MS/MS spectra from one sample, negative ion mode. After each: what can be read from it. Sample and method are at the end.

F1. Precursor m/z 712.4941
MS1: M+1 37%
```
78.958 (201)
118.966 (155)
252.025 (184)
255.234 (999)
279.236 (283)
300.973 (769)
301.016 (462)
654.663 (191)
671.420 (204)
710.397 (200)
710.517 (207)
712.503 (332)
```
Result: The ion is C39H71NO8P-. This scan alone may not settle the call. Much of the strong signal is not assigned to this ion. Elutes at 586 s. CE 40.

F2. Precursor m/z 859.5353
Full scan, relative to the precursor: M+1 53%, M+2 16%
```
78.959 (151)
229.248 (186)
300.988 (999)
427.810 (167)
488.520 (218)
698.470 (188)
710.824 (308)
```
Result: Likely formula C45H81O13P ([M-H]-, ion C45H80O13P-). This scan alone may not settle the call. (p = 0.74). Elutes at 584 s. CE 40.
Peak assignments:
  78.959: O3P-

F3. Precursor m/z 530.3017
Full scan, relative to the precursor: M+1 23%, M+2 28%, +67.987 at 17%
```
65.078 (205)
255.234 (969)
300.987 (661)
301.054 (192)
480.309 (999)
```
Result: The ion is C24H50ClNO7P-. This scan alone may not settle the call. Elutes at 585 s. CE 40.

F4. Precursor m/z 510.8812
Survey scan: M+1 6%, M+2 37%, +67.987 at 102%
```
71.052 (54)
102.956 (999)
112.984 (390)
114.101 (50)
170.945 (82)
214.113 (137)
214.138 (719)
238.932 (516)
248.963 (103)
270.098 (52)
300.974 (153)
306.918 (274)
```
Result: Reads as inorganic or metal-containing ion. (p = 0.80). Elutes at 585 s. CE 40.

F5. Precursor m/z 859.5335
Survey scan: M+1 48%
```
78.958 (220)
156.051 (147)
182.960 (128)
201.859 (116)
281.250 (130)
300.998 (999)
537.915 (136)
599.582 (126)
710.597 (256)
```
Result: Tentative composition C45H80O13P-. This scan alone may not settle the call. (p = 0.80). Elutes at 584 s. CE 40.
Peak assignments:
  78.958: O3P-

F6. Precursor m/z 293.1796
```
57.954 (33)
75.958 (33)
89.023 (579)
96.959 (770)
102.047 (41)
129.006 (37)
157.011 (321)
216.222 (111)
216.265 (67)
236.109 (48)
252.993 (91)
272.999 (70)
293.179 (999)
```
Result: Ranked ion formulas (unconfirmed): C14H29O4S-, score 0.65. The first would be C14H30O4S as [M-H]-. Assuming C14H29O4S-: assigned ions: 96.959 HO4S-, 89.023 C3H5O3-. The spectrum may be mixed. Elutes at 586 s. CE 40.

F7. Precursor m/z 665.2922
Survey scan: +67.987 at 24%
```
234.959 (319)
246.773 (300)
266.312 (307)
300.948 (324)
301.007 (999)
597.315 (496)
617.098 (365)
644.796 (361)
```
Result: Tentative composition C28H51NaO14P-. Another ion of the same compound would help confirm this. Elutes at 584 s. CE 40.

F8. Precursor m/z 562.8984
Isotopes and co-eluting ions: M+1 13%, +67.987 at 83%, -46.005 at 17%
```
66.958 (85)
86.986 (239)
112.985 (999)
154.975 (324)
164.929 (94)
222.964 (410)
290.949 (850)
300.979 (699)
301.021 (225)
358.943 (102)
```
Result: Reads as inorganic or metal-containing ion. (p = 0.80). Elutes at 585 s. CE 40.

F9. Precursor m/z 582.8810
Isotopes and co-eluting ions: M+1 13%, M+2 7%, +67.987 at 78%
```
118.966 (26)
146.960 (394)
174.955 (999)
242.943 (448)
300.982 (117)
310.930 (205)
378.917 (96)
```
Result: Reads as inorganic or metal-containing ion. (p = 0.80). Elutes at 585 s. CE 40.

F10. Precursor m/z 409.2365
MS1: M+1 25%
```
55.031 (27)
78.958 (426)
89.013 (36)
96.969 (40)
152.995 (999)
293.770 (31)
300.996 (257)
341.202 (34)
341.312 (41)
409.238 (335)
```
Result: Probably LPA 16:0, C19H39O7P, as [M-H]-. (p = 0.82). Elutes at 584 s. CE 40.
Peak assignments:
  78.958: O3P-
  152.995: C3H6O5P-
  409.238: precursor

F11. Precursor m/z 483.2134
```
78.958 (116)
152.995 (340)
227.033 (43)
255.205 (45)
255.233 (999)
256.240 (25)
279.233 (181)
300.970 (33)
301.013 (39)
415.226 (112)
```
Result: Tentative composition C22H37NaO8P-. Another ion of the same compound would help confirm this. The spectrum may be mixed. Elutes at 584 s. CE 40.

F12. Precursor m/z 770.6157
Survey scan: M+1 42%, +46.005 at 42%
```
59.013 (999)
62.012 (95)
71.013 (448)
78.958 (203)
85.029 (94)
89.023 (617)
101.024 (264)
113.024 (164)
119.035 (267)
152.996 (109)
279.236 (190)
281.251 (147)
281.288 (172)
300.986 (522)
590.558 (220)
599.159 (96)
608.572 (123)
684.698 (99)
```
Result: Probably HexCer 38:1;O3, C44H85NO9, as [M-H]-. (p = 0.85). Elutes at 585 s. CE 40.
Peak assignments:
  59.013: C2H3O2-
  71.013: C3H3O2-
  85.029: C4H5O2-
  89.023: C3H5O3-
  101.024: C4H5O3-
  113.024: C5H5O3-
  608.572: C42H74NO-

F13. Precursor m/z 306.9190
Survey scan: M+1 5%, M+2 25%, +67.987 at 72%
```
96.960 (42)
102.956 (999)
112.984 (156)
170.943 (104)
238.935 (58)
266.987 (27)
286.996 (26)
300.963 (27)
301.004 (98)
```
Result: Reads as inorganic or metal-containing ion. (p = 0.80). Elutes at 584 s. CE 40.

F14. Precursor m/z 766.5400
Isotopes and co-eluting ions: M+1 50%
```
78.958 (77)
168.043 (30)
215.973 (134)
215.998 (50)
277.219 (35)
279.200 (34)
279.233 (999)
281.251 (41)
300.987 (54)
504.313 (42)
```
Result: The ion is C43H77NO8P-. This scan alone may not settle the call. Elutes at 584 s. CE 40.

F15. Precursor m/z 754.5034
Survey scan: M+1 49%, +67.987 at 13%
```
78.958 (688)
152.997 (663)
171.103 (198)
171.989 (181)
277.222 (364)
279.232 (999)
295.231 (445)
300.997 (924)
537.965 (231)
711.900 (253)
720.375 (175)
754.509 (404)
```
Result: Tentative composition C41H73NO9P-. This scan alone may not settle the call. Elutes at 585 s. CE 40.

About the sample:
Source: Triticum aestivum
Acquired on: Thermo Q Exactive HF-X Orbitrap
Preparation in this study: Grains (100 mg) ground in liquid nitrogen, extracted with 80% methanol, diluted to 53% methanol. Hypersil Gold C18 column, 12-min gradient, Q Exactive HF-X, positive and negative polarity.
Strain: Zhengmai 7698
Material: grain
Method: negative polarity, C18
Extract: 80% methanol
This injection: sample source: wheat grains
Study: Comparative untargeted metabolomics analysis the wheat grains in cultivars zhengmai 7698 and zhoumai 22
